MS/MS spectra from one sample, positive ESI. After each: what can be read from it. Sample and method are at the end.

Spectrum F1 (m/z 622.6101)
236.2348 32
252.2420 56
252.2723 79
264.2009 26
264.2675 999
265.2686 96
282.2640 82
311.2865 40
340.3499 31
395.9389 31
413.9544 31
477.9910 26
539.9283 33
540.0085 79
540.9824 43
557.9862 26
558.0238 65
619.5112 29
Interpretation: Likely the lipid Cer 40:1;O2 (C40H79NO3, [M+H]+). It comes off at 11.6 min.
Peaks: 264.2675: C18H34N+

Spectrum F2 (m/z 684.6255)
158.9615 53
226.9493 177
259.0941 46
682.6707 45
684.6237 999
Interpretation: Best ion formula, uncertain: C43H83NNaO3+. Another ion of the same compound would help confirm this. It comes off at 12.1 min.

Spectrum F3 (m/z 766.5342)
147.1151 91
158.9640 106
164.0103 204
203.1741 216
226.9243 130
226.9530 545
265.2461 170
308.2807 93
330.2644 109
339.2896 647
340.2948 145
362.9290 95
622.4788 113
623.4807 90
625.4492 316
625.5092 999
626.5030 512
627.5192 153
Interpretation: Likely the lipid PE 38:5 (C43H76NO8P, [M+H]+). It comes off at 12.1 min.
Peaks: 623.4807: C37H68O5P+; 339.2896: C21H39O3+; 330.2644: C18H36NO4+; 164.0103: C4H7NO4P+

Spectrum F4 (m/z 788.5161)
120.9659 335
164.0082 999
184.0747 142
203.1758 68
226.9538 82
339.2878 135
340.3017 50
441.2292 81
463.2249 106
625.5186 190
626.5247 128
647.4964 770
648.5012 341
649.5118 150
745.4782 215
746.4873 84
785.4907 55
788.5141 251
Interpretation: Best ion formula, uncertain: C45H75NO8P+. This scan alone may not settle the call. It comes off at 12.1 min.
Peaks: 788.5141: C45H75NO8P+ (precursor); 745.4782: C43H70O8P+; 625.5186: C41H69O4+; 463.2249: C25H36O6P+; 340.3017: C24H38N+; 339.2878: C21H39O3+

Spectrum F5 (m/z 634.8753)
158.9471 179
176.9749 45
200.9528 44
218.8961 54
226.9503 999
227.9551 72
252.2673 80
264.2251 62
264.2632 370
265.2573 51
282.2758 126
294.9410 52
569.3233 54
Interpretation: Reads as inorganic or metal-containing ion. This scan alone may not settle the call. It comes off at 12.1 min.

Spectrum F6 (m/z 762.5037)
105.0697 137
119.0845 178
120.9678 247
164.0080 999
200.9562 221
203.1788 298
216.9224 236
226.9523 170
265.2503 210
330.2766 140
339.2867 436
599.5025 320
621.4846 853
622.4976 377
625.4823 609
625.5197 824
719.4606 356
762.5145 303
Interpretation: Best ion formula, uncertain: C41H74NNaO8P+. It comes off at 12.1 min.
Peaks: 719.4606: C39H69NaO8P+; 625.5197: C39H70NaO4+; 621.4846: C39H66NaO4+; 200.9562: C4H3NaO6P+; 164.0080: C2H8NNaO4P+; 120.9678: C2H2O4P+; 105.0697: C8H9+

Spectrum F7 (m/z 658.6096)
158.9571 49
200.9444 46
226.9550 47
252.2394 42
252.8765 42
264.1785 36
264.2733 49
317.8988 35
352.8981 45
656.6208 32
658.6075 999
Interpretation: Best ion formula, uncertain: C43H80NO3+. This scan alone may not settle the call. It comes off at 12.1 min.

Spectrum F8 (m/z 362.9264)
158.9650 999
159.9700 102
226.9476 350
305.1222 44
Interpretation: Reads as inorganic or metal-containing ion. It comes off at 12.2 min.

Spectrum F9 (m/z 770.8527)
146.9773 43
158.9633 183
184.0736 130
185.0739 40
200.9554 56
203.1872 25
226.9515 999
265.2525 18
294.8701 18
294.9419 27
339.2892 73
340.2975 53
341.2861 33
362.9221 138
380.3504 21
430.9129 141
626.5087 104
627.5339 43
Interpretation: Reads as salt cluster ion (C11H7O18F6Na10+). It comes off at 12.3 min.

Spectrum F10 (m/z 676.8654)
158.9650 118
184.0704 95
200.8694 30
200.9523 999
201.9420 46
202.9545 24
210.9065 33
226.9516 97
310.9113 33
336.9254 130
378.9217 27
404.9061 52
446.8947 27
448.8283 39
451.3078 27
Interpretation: Reads as inorganic or metal-containing ion. It comes off at 12.3 min.

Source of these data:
Source given for the study: animalia
Acquired on: maXis
Preparation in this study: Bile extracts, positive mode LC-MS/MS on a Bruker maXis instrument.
Material: bile
Method: positive mode LC-MS/MS, maXis
Title: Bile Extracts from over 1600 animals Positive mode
